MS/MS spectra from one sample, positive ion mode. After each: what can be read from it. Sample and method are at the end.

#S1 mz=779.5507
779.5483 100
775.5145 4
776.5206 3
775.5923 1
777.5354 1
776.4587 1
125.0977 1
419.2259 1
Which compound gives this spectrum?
Tentative composition C39H80NaO13+. This ion alone may not settle the call. RT = 423 s

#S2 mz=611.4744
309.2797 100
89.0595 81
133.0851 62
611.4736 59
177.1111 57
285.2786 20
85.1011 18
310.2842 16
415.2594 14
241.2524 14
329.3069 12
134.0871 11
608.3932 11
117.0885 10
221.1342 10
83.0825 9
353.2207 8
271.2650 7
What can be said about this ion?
Composition C32H67O10+; not identified further. RT = 422 s.
Peak assignments: 85.1011 C6H13+ | 89.0595 C4H9O2+ | 133.0851 C6H13O3+ | 177.1111 C8H17O4+ | 241.2524 C16H33O+ | 285.2786 C18H37O2+ | 611.4736 C32H67O10+ precursor

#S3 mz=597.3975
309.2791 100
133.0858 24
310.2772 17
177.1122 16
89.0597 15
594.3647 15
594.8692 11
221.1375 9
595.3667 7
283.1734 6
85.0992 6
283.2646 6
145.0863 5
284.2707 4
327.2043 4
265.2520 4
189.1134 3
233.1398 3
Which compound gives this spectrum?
Low-mass fragments fit 133.0858 C6H13O3+, 89.0597 C4H9O2+. RT = 420 s

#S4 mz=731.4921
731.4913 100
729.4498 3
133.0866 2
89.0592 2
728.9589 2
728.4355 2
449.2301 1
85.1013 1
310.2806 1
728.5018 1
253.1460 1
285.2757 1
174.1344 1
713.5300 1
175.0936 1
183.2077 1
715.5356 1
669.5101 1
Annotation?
Low-mass fragments fit 174.1344 C6H16N5O+, 89.0592 C4H9O2+, 85.1013 C6H13+. RT = 430 s

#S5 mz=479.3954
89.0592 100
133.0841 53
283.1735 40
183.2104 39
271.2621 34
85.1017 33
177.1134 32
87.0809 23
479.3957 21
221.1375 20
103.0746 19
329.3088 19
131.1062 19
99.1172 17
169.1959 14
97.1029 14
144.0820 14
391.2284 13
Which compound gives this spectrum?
Likely formula C26H54O7 ([M+H]+, ion C26H55O7+). Class: Organooxygen compounds. RT = 421 s.
Peak assignments: 85.1017 C6H13+ | 87.0809 C5H11O+ | 99.1172 C7H15+ | 103.0746 C5H11O2+ | 131.1062 C7H15O2+ | 183.2104 C13H27+ | 271.2621 C17H35O2+ | 283.1735 C12H27O7+ (C14H28 lost) | 479.3957 C26H55O7+ precursor
Possible structures for C26H54O7 [M+H]+ (probability): 3,6,9,12,15,18-Hexaoxadotriacontan-1-ol, CCCCCCCCCCCCCCOCCOCCOCCOCCOCCOCCO: 0.26 | CCCCCCCCCCCCCOCCOCCOCCOCCOCCOCCOC: 0.08 | other: 0.66

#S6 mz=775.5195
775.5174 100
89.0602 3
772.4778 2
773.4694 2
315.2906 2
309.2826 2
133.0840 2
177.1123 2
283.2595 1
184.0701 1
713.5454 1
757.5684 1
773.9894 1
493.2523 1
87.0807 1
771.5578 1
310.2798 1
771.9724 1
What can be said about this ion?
Low-mass fragments fit 89.0602 C4H9O2+, 87.0807 C5H11O+. RT = 429 s

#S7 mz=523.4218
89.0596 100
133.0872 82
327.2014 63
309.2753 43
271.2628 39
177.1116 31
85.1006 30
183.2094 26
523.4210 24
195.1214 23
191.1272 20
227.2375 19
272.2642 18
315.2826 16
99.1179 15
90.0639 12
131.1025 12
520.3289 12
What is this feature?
Tentative composition C28H59O8+. This scan alone may not settle the call. RT = 419 s.
Peak assignments: 85.1006 C6H13+ | 183.2094 C13H27+ | 191.1272 C9H19O4+ | 195.1214 C8H19O5+ | 227.2375 C15H31O+ | 271.2628 C17H35O2+ | 327.2014 C14H31O8+ (C14H28 lost) | 523.4210 C28H59O8+ precursor
Possible structures for C28H58O8 [M+H]+ (probability): CCCCCCCCCCCCCCOCCOCCOCCOCCOCCOCCOCCO: 0.28 | other: 0.72

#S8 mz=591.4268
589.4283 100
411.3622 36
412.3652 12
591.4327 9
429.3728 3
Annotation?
Likely formula C35H58O7 ([M+H]+, ion C35H59O7+). Some main peaks are unassigned, so the spectrum may be mixed. RT = 422 s

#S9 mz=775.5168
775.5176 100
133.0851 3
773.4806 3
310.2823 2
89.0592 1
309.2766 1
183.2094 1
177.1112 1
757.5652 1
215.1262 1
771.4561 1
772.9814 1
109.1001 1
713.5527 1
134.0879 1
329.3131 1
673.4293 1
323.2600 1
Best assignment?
Low-mass fragments fit 89.0592 C4H9O2+. RT = 431 s

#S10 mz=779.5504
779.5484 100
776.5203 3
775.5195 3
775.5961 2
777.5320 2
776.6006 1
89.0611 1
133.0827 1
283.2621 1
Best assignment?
Tentative composition C39H80NaO13+. This ion alone may not settle the call. RT = 422 s

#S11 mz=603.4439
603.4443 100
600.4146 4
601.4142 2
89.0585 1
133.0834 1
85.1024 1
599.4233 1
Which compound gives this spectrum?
Tentative composition C31H64NaO9+. This ion alone may not settle the call. RT = 431 s

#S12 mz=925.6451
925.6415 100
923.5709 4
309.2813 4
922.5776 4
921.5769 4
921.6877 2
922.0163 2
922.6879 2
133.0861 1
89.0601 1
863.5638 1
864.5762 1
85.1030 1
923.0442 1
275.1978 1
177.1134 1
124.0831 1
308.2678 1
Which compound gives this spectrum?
Low-mass fragments fit 133.0861 C6H13O3+, 89.0601 C4H9O2+. RT = 431 s

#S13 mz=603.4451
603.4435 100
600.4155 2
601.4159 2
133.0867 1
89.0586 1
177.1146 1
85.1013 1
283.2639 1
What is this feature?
Tentative composition C31H64NaO9+. This ion alone may not settle the call. RT = 430 s

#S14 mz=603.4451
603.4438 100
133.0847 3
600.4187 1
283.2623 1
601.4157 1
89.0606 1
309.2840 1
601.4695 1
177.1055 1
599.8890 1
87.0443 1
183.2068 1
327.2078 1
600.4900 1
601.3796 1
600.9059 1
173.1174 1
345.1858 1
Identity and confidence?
Tentative composition C31H64NaO9+. This ion alone may not settle the call. RT = 428 s

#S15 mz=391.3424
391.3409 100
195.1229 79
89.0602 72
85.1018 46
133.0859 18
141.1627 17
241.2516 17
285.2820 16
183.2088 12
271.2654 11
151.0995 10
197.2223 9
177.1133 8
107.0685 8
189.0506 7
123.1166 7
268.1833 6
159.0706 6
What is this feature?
Tentative composition C22H47O5+. Class: Organooxygen compounds. RT = 428 s.
Peak assignments: 85.1018 C6H13+ | 123.1166 C9H15+ | 141.1627 C10H21+ | 195.1229 C8H19O5+ (C14H28 lost) | 241.2516 C16H33O+ (C6H14O4 lost) | 391.3409 C22H47O5+ precursor
Possible structures for C22H46O5 [M+H]+ (probability): 2-[2-[2-(2-tetradecoxyethoxy)ethoxy]ethoxy]ethanol, CCCCCCCCCCCCCCOCCOCCOCCOCCO: 0.38 | 2-[2-[2-(2-tetradecan-6-yloxyethoxy)ethoxy]ethoxy]ethanol, CCCCCCCCC(CCCCC)OCCOCCOCCOCCO: 0.04 | other: 0.58
